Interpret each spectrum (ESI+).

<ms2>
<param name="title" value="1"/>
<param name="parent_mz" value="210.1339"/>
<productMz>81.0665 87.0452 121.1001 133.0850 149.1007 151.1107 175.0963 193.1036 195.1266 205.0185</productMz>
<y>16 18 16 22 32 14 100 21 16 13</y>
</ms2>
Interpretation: Best ion formula, uncertain: C8H20NO5+. tR 3.4 min.

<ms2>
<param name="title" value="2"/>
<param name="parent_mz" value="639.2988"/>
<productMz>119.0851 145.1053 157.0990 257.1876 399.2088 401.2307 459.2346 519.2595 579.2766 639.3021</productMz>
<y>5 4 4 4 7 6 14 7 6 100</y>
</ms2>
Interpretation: Best ion formula, uncertain: C30H48NaO13+. tR 3.5 min.
Fragment ions: 119.0851 C9H11+; 257.1876 C16H26NaO+; 459.2346 C24H36NaO7+; 579.2766 C28H44NaO11+ (C2H4O2 lost); 639.3021 C30H48NaO13+ precursor

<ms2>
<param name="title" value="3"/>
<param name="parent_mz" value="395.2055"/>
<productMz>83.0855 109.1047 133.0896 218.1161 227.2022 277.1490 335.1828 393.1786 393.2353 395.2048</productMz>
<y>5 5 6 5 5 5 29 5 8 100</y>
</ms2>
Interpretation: Best ion formula, uncertain: C19H32NaO7+. This scan alone may not settle the call. tR 3.3 min.

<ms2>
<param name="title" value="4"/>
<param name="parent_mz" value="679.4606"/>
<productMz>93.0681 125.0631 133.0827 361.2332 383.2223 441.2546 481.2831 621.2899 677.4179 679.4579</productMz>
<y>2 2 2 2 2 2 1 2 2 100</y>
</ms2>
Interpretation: Best ion formula, uncertain: C33H68NaO12+. This ion alone may not settle the call. tR 3.5 min.

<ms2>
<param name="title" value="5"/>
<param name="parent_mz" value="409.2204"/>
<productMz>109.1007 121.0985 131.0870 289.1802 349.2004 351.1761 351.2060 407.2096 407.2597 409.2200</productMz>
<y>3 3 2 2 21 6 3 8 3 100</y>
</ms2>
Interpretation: Best ion formula, uncertain: C20H34NaO7+. This scan alone may not settle the call. tR 3.4 min.
Fragment ions: 109.1007 C8H13+; 289.1802 C18H25O3+; 351.1761 C17H28NaO6+ (C3H6O lost); 409.2200 C20H34NaO7+ precursor

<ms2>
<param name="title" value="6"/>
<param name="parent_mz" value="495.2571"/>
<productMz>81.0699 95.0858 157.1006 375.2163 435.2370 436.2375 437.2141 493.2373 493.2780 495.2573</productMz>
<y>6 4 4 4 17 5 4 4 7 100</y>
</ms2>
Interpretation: Best ion formula, uncertain: C24H40NaO9+. tR 3.5 min.
Fragment ions: 81.0699 C6H9+; 95.0858 C7H11+; 157.1006 C12H13+; 495.2573 C24H40NaO9+ precursor

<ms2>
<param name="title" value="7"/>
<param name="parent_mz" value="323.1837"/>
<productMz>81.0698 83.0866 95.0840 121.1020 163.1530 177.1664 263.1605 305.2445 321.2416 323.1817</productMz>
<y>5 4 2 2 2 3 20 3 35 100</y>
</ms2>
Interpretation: Small ions: 121.1020 C9H13+, 81.0698 C6H9+. tR 3.5 min.

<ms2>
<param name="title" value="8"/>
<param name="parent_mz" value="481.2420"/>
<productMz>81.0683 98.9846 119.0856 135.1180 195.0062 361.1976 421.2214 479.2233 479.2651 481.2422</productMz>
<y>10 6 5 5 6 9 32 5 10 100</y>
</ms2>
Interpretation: Losses from the precursor: C2H4O2 to 421.2214. Small ions: 119.0856 C9H11+. tR 3.5 min.

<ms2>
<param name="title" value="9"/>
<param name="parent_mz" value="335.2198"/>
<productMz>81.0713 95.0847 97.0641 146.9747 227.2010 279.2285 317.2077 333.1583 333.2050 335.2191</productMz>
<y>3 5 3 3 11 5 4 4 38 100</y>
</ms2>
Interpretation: Best ion formula, uncertain: C18H32NaO4+. This scan alone may not settle the call. tR 3.5 min.

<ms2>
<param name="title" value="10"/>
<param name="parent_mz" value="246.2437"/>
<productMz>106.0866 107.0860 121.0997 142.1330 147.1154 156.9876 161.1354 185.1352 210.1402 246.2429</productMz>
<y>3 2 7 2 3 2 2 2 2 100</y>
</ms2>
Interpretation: Best ion formula, uncertain: C14H32NO2+. This scan alone may not settle the call. tR 3.3 min.

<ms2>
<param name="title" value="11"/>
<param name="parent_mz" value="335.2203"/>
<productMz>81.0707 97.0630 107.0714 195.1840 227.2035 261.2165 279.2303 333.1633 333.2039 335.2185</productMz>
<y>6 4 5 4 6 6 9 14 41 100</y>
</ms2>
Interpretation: Best ion formula, uncertain: C18H32NaO4+. This scan alone may not settle the call. tR 3.3 min.

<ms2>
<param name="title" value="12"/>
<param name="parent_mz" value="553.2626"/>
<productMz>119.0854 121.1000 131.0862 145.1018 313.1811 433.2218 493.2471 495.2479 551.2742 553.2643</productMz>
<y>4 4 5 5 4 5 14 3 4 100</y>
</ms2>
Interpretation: Best ion formula, uncertain: C26H42NaO11+. tR 3.3 min.
Fragment ions: 119.0854 C9H11+; 121.1000 C9H13+; 131.0862 C10H11+; 145.1018 C11H13+; 553.2643 C26H42NaO11+ precursor

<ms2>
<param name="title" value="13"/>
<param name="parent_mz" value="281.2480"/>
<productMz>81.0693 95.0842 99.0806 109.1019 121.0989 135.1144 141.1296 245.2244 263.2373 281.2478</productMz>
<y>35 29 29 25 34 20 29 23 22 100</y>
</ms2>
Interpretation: Composition C18H33O2+; not identified further. This scan alone may not settle the call. tR 3.5 min.

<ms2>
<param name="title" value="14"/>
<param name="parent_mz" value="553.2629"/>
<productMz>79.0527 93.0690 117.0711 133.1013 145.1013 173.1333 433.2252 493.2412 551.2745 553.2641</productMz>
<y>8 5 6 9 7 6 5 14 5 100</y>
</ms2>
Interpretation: Composition C26H42NaO11+; not identified further. This scan alone may not settle the call. tR 3.3 min.
Fragment ions: 93.0690 C7H9+; 133.1013 C10H13+; 145.1013 C11H13+; 173.1333 C13H17+; 493.2412 C24H38NaO9+ (C2H4O2 lost); 553.2641 C26H42NaO11+ precursor

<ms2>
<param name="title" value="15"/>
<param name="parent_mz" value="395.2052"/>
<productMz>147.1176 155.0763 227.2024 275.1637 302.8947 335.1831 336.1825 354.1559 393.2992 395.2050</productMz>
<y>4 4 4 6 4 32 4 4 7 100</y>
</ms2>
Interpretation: Best ion formula, uncertain: C19H32NaO7+. This scan alone may not settle the call. tR 3.4 min.
Fragment ions: 147.1176 C11H15+; 275.1637 C17H23O3+; 335.1831 C17H28NaO5+ (C2H4O2 lost); 395.2050 C19H32NaO7+ precursor

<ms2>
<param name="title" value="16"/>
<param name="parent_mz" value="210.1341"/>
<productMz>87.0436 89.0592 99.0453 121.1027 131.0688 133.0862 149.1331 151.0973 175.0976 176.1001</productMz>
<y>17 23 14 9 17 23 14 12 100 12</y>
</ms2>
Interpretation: Composition C8H20NO5+; not identified further. This scan alone may not settle the call. tR 3.4 min.

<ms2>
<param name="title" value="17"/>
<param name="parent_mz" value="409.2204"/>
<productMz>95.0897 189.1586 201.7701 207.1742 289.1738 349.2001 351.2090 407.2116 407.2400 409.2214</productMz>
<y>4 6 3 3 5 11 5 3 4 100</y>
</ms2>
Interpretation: Best ion formula, uncertain: C20H34NaO7+. This scan alone may not settle the call. tR 3.5 min.

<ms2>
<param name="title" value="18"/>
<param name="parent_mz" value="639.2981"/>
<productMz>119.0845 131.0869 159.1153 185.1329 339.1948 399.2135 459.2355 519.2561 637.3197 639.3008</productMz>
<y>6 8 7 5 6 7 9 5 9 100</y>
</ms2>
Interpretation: Best ion formula, uncertain: C30H48NaO13+. This scan alone may not settle the call. tR 3.4 min.
Fragment ions: 119.0845 C9H11+; 185.1329 C14H17+; 399.2135 C22H32NaO5+; 459.2355 C24H36NaO7+; 639.3008 C30H48NaO13+ precursor

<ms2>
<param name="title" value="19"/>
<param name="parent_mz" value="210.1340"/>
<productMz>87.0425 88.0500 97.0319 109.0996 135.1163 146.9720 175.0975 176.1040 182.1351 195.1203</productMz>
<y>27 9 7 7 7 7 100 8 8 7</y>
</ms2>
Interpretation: Likely formula C8H16O5 ([M+NH4]+, ion C8H20NO5+). This scan alone may not settle the call. tR 3.5 min.
Chance of each structure for C8H16O5 [M+NH4]+: 2-[2-[2-(2-hydroxyethoxy)ethoxy]ethoxy]acetaldehyde, O=CCOCCOCCOCCO, p=0.15; 1,4,7,10-tetraoxacyclododecan-2-ol, OC1COCCOCCOCCO1, p=0.05; 2-[2-(2-hydroxyethoxy)ethoxy]ethyl acetate, CC(=O)OCCOCCOCCO, p=0.05; other, p=0.75
Fragment ions: 175.0975 C8H15O4+ (H2O + NH3 lost)

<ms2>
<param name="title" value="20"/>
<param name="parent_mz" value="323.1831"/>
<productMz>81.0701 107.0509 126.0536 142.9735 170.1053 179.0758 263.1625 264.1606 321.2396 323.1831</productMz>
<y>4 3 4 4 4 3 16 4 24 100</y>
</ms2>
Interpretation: Best ion formula, uncertain: C16H28NaO5+. tR 3.4 min.

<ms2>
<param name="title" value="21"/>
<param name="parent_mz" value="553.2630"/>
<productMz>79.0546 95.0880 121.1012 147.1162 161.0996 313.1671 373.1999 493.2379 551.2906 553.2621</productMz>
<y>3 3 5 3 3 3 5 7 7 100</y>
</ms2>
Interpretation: Best ion formula, uncertain: C26H42NaO11+. This scan alone may not settle the call. tR 3.5 min.

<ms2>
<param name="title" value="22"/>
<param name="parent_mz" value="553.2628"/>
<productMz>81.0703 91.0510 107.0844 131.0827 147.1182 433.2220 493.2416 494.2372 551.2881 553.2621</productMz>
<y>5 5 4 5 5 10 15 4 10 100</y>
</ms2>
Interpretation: Losses from the precursor: C2H4O2 to 493.2416. Small ions: 81.0703 C6H9+. tR 3.5 min.

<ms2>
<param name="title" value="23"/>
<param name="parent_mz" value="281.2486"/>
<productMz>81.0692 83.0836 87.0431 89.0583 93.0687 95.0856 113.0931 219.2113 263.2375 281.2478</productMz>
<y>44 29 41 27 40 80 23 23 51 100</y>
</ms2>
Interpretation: Composition C18H33O2+; not identified further. tR 3.5 min.

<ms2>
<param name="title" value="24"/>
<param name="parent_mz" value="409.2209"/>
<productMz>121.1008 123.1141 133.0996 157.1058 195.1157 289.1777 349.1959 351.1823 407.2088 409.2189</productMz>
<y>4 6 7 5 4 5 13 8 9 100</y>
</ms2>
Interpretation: Small ions: 121.1008 C9H13+. tR 3.4 min.

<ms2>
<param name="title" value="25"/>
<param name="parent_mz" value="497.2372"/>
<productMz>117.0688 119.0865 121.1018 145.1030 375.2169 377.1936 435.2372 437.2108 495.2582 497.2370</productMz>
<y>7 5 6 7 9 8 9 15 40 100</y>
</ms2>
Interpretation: Small ions: 121.1018 C9H13+, 119.0865 C9H11+. tR 3.3 min.

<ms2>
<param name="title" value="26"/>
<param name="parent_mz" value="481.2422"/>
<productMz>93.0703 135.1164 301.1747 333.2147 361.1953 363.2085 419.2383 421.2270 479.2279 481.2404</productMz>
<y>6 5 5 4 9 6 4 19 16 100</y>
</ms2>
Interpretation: Small ions: 135.1164 C10H15+, 93.0703 C7H9+. tR 3.4 min.

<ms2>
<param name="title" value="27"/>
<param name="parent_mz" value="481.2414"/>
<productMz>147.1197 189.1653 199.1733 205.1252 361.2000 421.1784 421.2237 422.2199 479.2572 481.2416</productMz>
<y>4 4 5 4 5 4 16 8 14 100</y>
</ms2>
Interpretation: Not annotated. tR 3.4 min.

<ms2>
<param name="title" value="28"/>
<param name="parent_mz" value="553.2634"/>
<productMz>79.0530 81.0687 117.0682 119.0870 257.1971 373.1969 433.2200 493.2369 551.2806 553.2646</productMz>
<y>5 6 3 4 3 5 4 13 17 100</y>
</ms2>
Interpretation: Best ion formula, uncertain: C26H42NaO11+. This scan alone may not settle the call. tR 3.5 min.

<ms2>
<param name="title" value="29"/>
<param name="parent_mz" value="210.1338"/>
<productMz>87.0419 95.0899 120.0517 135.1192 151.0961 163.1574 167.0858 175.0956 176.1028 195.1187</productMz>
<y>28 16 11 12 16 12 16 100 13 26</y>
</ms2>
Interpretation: Composition C8H20NO5+; not identified further. This scan alone may not settle the call. tR 3.4 min.

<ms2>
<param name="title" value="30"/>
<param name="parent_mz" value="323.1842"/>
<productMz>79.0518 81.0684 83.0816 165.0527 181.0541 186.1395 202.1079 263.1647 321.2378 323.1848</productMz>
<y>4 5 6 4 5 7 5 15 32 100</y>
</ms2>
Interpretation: Unassigned. tR 3.5 min.

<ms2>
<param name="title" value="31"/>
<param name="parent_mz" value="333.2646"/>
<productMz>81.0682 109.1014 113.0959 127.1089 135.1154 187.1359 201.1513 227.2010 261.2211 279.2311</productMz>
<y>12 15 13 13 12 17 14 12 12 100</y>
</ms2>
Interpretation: Likely formula C18H36O5 ([M+H]+, ion C18H37O5+). This scan alone may not settle the call. tR 3.4 min.
Chance of each structure for C18H36O5 [M+H]+: Isophloionolic acid, O=C(O)CCCCCCCC(O)C(O)CCCCCCCCO, p=0.13; 9,10,13-trihydroxystearic acid, CCCCCC(O)CCC(O)C(O)CCCCCCCC(=O)O, p=0.06; 9,10,12-trihydroxyoctadecanoic acid, CCCCCCC(O)CC(O)C(O)CCCCCCCC(=O)O, p=0.03; other, p=0.78
Fragment ions: 109.1014 C8H13+; 113.0959 C7H13O+; 227.2010 C14H27O2+; 261.2211 C18H29O+ (H8O4 lost); 279.2311 C18H31O2+ (3 H2O lost)

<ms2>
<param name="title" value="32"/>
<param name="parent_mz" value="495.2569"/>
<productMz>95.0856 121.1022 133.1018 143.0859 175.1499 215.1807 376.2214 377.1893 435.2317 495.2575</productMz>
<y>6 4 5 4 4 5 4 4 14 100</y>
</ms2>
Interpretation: Best ion formula, uncertain: C24H40NaO9+. This scan alone may not settle the call. tR 3.5 min.

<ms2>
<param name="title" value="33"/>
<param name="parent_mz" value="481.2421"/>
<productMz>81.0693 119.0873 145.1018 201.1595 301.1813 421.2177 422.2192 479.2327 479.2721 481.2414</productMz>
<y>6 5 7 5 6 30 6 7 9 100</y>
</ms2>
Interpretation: Small ions: 145.1018 C11H13+, 81.0693 C6H9+. tR 3.5 min.

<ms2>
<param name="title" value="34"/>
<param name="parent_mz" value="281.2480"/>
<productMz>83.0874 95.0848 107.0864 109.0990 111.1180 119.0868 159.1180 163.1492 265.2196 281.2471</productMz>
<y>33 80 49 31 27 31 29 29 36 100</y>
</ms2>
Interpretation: Composition C18H33O2+; not identified further. Some main peaks are unassigned, so the spectrum may be mixed. tR 3.5 min.

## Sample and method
Instrument: maXis
Sample: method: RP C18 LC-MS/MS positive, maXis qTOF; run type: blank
Study: AMG 500 antibiotics 09222016
Tags: Fecal, American Gut, antibiotic
